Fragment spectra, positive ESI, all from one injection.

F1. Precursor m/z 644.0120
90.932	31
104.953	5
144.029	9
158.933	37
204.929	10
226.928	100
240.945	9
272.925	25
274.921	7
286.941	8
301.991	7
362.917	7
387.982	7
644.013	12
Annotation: Reads as inorganic or metal-containing ion. (p = 0.65). RT = 0.2 min

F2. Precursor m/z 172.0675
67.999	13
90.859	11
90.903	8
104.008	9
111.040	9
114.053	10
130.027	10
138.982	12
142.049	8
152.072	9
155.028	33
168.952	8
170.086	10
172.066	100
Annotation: Formula: undetermined. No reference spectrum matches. RT = 0.8 min

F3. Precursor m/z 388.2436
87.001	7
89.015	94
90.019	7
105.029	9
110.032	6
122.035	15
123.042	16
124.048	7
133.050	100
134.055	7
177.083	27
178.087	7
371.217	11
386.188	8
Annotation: Neutral losses: NH3 to 371.217. By mass alone: 133.050 C5H9O4+, 122.035 C5H4N3O+. Formula: undetermined. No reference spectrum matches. RT = 2.3 min

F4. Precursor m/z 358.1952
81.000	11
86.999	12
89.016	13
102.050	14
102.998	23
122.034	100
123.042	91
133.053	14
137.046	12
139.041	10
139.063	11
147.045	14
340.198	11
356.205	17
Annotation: By mass alone: 137.046 C5H5N4O+. Formula: undetermined. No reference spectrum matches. RT = 2.3 min

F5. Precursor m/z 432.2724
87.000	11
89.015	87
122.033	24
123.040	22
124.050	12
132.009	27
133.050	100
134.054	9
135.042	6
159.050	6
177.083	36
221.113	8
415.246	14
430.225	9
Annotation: Neutral losses: NH3 to 415.246. By mass alone: 133.050 C5H9O4+, 124.050 C5H6N3O+. Formula: undetermined. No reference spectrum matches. RT = 2.3 min

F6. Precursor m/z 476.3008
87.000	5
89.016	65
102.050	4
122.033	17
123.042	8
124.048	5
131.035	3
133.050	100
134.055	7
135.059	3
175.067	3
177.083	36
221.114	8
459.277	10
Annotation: Ion formula probably C27H42NO6+. A better scan would help confirm this. RT = 2.4 min

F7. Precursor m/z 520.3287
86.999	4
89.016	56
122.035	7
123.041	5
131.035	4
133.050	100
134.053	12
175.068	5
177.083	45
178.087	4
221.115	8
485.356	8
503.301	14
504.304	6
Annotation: Neutral losses: NH3 to 503.301. By mass alone: 122.035 C5H4N3O+. Formula: undetermined. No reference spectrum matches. RT = 2.4 min

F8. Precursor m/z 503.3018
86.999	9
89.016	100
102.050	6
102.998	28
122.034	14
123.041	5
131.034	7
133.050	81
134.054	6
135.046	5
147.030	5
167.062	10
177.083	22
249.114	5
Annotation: By mass alone: 133.050 C6H5N4+, 131.034 C5H7O4+. Formula: undetermined. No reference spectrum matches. RT = 2.4 min

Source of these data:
Instrument: impact HD
Material: culture supernatant (exometabolome)
Run type: medium control
Extract: methanol; C18 solid phase extraction
Project: Pseudo-nitzschia multistriata
